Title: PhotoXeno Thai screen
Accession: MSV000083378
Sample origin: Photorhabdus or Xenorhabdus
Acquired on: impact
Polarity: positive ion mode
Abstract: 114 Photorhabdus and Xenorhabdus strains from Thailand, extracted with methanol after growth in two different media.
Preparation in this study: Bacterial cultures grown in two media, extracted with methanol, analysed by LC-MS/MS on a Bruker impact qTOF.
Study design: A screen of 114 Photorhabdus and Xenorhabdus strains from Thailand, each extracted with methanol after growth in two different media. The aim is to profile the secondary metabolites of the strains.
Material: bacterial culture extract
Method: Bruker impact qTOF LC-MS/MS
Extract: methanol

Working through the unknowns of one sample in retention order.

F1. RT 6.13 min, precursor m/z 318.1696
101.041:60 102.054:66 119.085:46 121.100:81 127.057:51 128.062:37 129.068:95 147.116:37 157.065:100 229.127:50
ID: Ion formula probably C18H24NO4+. Confidence 0.51.
Fragment ions: 102.054 C4H8NO2+; 119.085 C9H11+; 121.100 C9H13+; 129.068 C10H9+; 147.116 C11H15+; 157.065 C11H9O+

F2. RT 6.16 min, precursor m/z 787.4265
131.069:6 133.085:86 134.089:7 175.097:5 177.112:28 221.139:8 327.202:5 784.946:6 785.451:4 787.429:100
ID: Ion formula probably C36H67O18+. Confidence 0.77.
Fragment ions: 131.069 C6H11O3+; 175.097 C8H15O4+; 221.139 C10H21O5+; 327.202 C14H31O8+; 787.429 precursor

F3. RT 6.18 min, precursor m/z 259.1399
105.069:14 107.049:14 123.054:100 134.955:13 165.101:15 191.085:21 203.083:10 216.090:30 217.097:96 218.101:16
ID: [M+H]+ of C15H18N2O2; best candidate, uncertain: lumizinone A, CC(C)Cc1ncc(Cc2ccc(O)cc2)[nH]c1=O. A better scan would help confirm this. Confidence 0.65.
Fragment ions: 105.069 C8H9+; 107.049 C7H7O+; 123.054 C6H7N2O+; 165.101 C9H13N2O+; 217.097 C12H13N2O2+
Candidates for C15H18N2O2 [M+H]+, with the chance of each: lumizinone A, CC(C)Cc1ncc(Cc2ccc(O)cc2)[nH]c1=O 65%; something else 35%

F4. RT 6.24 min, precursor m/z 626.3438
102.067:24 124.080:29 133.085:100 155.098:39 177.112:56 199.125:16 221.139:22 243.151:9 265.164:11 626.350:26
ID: Ion formula probably C30H53NNaO11+. This ion alone may not settle the call. Confidence 0.77.
Fragment ions: 221.139 C10H21O5+; 265.164 C12H25O6+; 626.350 precursor

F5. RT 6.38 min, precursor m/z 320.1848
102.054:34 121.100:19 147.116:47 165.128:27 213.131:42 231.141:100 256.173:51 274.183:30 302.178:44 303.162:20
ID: Ion C15H30NO4S+, likely [M+H]+ of C15H29NO4S; structure open. Confidence 0.81.
Fragment ions: 102.054 C4H8NO2+; 121.100 C9H13+; 147.116 C11H15+; 165.128 C11H17O+; 213.131 C12H21OS+; 231.141 C12H23O2S+; 256.173 C14H26NOS+; 274.183 C14H28NO2S+; 302.178 C15H28NO3S+; 303.162 C15H27O4S+
Candidates for C15H29NO4S [M+H]+, with the chance of each: NC(CCSCCCCCCCCCCC(=O)O)C(=O)O (in silico) 11%; NC(CSCCCCCCCCCCCC(=O)O)C(=O)O (in silico) 4%; something else 85%

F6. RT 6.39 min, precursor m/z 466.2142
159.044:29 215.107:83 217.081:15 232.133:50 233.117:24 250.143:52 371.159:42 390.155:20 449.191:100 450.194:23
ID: [M+NH4]+ of C22H28N2O8; a weak lead is CC(=O)NC1CC(=O)OC1C(O)C(=O)NC(CC(C)C)C1Cc2cccc(O)c2C(=O)O1 or something close to it. Confidence 0.51.
Fragment ions: 159.044 C10H7O2+; 215.107 C14H15O2+; 217.081 C8H13N2O5+; 232.133 C14H18NO2+; 233.117 C14H17O3+; 250.143 C14H20NO3+; 371.159 C20H23N2O5+; 390.155 C20H24NO7+; 449.191 C22H29N2O8+
Candidates, with the chance of each: CC(=O)NC1CC(=O)OC1C(O)C(=O)NC(CC(C)C)C1Cc2cccc(O)c2C(=O)O1 as [M+NH4]+ 38%; CC(=O)NC(CC(N)=O)C(O)C(O)C(=O)NC(CC(C)C)C1Cc2cccc(O)c2C(=O)O1 as [M+H]+ 14%; something else 48%

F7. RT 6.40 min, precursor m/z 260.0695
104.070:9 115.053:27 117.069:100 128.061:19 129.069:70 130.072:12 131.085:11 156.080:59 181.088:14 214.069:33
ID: Ion formula probably C14H14NO2S+. A better scan would help confirm this. Confidence 0.52.
Fragment ions: 115.053 C9H7+; 117.069 C9H9+; 129.069 C10H9+; 131.085 C10H11+; 156.080 C11H10N+; 214.069 C13H12NS+

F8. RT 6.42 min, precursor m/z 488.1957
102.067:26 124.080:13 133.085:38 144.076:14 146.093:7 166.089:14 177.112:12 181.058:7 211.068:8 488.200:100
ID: Ion C22H31N3NaO8+, likely [M+Na]+ of C22H31N3O8; structure open. This ion alone may not settle the call. Confidence 0.85.
Fragment ions: 102.067 C3H8N3O+; 488.200 precursor

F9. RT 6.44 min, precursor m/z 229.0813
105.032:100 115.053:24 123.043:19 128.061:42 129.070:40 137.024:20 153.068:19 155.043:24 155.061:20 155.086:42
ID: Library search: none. No formula scored well.

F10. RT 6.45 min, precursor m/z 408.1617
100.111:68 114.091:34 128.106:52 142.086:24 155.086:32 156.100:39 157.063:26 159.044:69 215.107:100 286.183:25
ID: Ion formula probably C20H26NO8+. Confidence 0.71.
Fragment ions: 100.111 C6H14N+; 114.091 C6H12NO+; 128.106 C7H14NO+; 142.086 C7H12NO2+; 155.086 C12H11+; 156.100 C8H14NO2+; 157.063 C11H9O+; 159.044 C10H7O2+; 215.107 C14H15O2+
Candidates for C20H25NO8 [M+H]+, with the chance of each: CC(C)CC(NC(=O)C(O)C1OC(=O)CC1O)C1Cc2cccc(O)c2C(=O)O1 (in silico) 15%; something else 85%

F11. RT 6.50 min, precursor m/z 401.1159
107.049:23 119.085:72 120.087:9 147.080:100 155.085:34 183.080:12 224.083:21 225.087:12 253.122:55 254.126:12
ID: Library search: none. Formula candidates: C20H21N2O5S+ (score 0.17, explains 97%). Neutral losses: C6H8O6 to 225.087.

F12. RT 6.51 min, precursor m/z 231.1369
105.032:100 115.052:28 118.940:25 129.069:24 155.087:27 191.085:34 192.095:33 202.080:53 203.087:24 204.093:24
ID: Ion formula probably C15H19O2+. Some main peaks are unassigned, so the spectrum may be mixed.

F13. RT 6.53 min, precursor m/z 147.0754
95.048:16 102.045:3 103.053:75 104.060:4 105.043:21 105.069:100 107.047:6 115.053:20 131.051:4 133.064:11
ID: Ion C5H11N2O3+, likely [M+H]+ of C5H10N2O3; structure open. Some main peaks are unassigned, so the spectrum may be mixed.

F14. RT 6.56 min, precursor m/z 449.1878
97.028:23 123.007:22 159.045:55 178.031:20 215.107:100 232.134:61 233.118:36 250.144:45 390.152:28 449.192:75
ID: [M+H]+ of C22H28N2O8; a weak lead is CC(=O)NC1CC(=O)OC1C(O)C(=O)NC(CC(C)C)C1Cc2cccc(O)c2C(=O)O1 or something close to it. Confidence 0.52.
Fragment ions: 97.028 C5H5O2+; 159.045 C10H7O2+; 215.107 C14H15O2+; 232.134 C14H18NO2+; 233.118 C14H17O3+; 250.144 C14H20NO3+; 390.152 C20H24NO7+; 449.192 precursor
Candidates for C22H28N2O8 [M+H]+, with the chance of each: CC(=O)NC1CC(=O)OC1C(O)C(=O)NC(CC(C)C)C1Cc2cccc(O)c2C(=O)O1 42%; something else 58%

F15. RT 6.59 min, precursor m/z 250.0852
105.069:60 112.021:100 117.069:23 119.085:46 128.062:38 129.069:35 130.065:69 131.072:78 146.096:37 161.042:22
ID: Ion formula probably C13H16NO2S+. A better scan would help confirm this. Confidence 0.58.
Fragment ions: 105.069 C8H9+; 112.021 C5H6NS+; 117.069 C9H9+; 119.085 C9H11+; 129.069 C10H9+; 130.065 C9H8N+; 146.096 C10H12N+; 161.042 C10H9S+
